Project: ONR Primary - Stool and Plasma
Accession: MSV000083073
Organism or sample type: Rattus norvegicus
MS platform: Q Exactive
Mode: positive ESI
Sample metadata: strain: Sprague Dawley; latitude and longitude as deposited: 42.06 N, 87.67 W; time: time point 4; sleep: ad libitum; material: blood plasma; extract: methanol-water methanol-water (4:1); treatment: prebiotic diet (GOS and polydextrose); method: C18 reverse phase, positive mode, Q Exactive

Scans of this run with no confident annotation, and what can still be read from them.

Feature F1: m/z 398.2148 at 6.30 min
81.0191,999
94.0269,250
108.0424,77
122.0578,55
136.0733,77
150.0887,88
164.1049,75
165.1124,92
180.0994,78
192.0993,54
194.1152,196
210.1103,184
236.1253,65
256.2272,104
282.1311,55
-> Small ions: 165.1124 C7H17O4+. Ranked ion formulas (unconfirmed): C18H33NNaO7+ (95% of fragment height).

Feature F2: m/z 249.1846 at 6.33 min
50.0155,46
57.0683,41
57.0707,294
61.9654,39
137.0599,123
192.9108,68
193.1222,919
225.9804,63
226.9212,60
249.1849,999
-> [M+H]+ of C16H24O2, probably 3',5'-Bis(tert-butyl)-4'-hydroxyacetophenone, CC(=O)c1cc(C(C)(C)C)c(O)c(C(C)(C)C)c1.
Annotated peaks: m/z 249.1849 precursor; m/z 193.1222 C12H17O2+ from *c1cc(C(C)=O)cc(C(C)(C)C)c1O; m/z 137.0599 C8H9O2+; m/z 57.0707 C4H9+ from *C(C)(C)C
Chance of each structure for C16H24O2 [M+H]+: 3',5'-Bis(tert-butyl)-4'-hydroxyacetophenone, CC(=O)c1cc(C(C)(C)C)c(O)c(C(C)(C)C)c1: 0.72; 1-(3,5-ditert-butyl-2-hydroxyphenyl)ethanone, CC(=O)c1cc(C(C)(C)C)cc(C(C)(C)C)c1O: 0.03; 7-tert-butyl-2,2,8-trimethyl-3,4-dihydrochromen-6-ol, Cc1c2c(cc(O)c1C(C)(C)C)CCC(C)(C)O2: 0.03; other: 0.22

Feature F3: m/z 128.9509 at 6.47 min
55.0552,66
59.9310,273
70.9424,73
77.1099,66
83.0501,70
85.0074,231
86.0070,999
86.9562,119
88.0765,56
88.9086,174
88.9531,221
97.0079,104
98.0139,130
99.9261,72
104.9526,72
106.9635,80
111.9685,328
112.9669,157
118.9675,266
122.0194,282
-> Reads as inorganic or metal-containing ion.

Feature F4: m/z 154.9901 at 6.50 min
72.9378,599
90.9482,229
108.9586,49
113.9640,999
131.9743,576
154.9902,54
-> Reads as inorganic or metal-containing ion.

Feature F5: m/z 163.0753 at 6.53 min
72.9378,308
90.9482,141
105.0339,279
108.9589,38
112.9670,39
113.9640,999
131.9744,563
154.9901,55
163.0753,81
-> Ion formula C10H11O2+; adduct and structure open. Much of the strong signal is not assigned to this ion.

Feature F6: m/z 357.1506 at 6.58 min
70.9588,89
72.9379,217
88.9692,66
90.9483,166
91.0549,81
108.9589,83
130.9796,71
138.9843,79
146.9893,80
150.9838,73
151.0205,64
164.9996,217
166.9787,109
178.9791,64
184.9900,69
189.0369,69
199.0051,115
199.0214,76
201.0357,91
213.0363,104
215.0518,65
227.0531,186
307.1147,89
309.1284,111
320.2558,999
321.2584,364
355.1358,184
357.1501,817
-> Likely iron adduct ion: FeC12H33N2O4S+.

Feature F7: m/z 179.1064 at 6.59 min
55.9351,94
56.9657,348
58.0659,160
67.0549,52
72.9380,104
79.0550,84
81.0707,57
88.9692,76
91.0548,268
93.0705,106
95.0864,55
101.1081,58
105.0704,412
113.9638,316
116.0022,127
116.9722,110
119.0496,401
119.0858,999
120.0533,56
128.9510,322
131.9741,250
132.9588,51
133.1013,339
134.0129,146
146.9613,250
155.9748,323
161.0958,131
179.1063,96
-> C11H15O2+; most likely C11H14O2 as [M+H]+. No structure assigned.
Annotated peaks: m/z 179.1063 precursor; m/z 161.0958 C11H13O+; m/z 133.1013 C10H13+; m/z 119.0858 C9H11+; m/z 119.0496 C8H7O+; m/z 105.0704 C8H9+; m/z 95.0864 C7H11+; m/z 93.0705 C7H9+; m/z 91.0548 C7H7+; m/z 81.0707 C6H9+; m/z 79.0550 C6H7+; m/z 67.0549 C5H7+
Chance of each structure for C11H14O2 [M+H]+: 3-(4-ethylphenyl)propanoic Acid, CCc1ccc(CCC(=O)O)cc1: 0.06; 2-Phenylpropyl Acetate, CC(=O)OCC(C)c1ccccc1: 0.05; other: 0.89

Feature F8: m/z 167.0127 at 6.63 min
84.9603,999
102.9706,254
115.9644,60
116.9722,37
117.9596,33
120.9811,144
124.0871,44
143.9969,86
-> Reads as inorganic or metal-containing ion.
